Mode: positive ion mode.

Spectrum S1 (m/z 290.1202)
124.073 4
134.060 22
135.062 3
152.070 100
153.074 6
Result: Candidate ion formulas, none certain: C16H20NO2S+ 0.57. The first would be C16H19NO2S as [M+H]+. Assuming C16H20NO2S+: fragment formulas: 152.070 C8H10NO2+, 134.060 C8H8NO+. RT 128 s.

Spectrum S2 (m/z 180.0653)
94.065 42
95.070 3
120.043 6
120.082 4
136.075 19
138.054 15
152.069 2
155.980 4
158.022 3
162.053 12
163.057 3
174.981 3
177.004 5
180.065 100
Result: [M+H]+ of C9H9NO3; a weak lead is 4-Acetamidobenzoic acid, CC(=O)Nc1ccc(C(=O)O)cc1 or something close to it. A better scan would help confirm this. RT 138 s.
Possible structures for C9H9NO3 [M+H]+ (probability): 4-Acetamidobenzoic acid, CC(=O)Nc1ccc(C(=O)O)cc1, p=42% | 3-acetamidobenzoic acid, CC(=O)Nc1cccc(C(=O)O)c1, p=3% | none of these, p=55%
Peaks: 94.065: C6H8N+ loss of C3H2O3 | 136.075: C8H10NO+ loss of CO2 | 138.054: C7H8NO2+ loss of C2H2O | 152.069: C8H10NO2+ loss of CO | 180.065: precursor

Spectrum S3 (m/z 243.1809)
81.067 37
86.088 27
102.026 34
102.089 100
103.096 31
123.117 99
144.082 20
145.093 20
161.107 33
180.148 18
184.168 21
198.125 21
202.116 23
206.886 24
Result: No annotation. RT 148 s.

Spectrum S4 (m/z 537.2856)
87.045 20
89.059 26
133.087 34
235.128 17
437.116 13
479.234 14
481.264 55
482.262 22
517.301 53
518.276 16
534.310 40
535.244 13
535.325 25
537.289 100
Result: Low-mass fragments fit 89.059 C4H9O2+, 87.045 C4H7O2+. Possible markers: 89.059 (polyethylene glycol unit). RT 173 s.

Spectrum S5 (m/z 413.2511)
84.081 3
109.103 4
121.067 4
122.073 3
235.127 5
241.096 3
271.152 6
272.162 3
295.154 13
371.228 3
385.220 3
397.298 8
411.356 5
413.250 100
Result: Neutral losses: C2H4 to 385.220. Low-mass fragments fit 84.081 C5H10N+. Possible markers: 84.081 (lysine or pipecolate immonium). RT 389 s.

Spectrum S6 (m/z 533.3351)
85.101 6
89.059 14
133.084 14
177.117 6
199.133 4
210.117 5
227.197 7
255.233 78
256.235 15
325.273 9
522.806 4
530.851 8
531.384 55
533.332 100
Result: Tentative composition C27H49O10+. The call may need more than this one scan. RT 404 s.
Peaks: 85.101: C6H13+ | 89.059: C4H9O2+ | 199.133: C11H19O3+ | 255.233: C16H31O2+ | 325.273: C20H37O3+ | 533.332: precursor

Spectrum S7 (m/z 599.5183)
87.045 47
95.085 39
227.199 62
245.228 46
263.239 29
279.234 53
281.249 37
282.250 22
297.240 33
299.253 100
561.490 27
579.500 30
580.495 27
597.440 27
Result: Low-mass fragments fit 95.085 C7H11+, 87.045 C4H7O2+. RT 512 s.

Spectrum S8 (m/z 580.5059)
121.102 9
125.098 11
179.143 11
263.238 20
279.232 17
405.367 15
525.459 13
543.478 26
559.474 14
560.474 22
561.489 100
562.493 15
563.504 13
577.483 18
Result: Low-mass fragments fit 121.102 C9H13+. Candidate ion formulas, none certain: C32H71NO5P+ 0.12. RT 524 s.

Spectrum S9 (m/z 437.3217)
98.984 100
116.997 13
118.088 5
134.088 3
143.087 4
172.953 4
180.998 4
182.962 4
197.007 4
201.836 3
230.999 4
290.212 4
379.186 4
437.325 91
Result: Tentative composition C24H46NaO5+. Another ion of the same compound would help confirm this. RT 525 s.

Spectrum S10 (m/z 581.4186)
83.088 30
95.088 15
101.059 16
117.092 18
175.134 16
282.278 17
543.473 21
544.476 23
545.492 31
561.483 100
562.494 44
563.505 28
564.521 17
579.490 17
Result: Tentative composition C35H58NaO5+. Another ion of the same compound would help confirm this. Some main peaks are unassigned, so the spectrum may be mixed. RT 538 s.

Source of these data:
Sample origin: Homo sapiens
Mass spectrometer: maXis
Study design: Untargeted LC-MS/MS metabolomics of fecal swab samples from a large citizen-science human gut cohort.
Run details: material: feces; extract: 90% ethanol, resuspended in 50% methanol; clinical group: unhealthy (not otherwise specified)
Title: AmericanGut3K dataset
Repository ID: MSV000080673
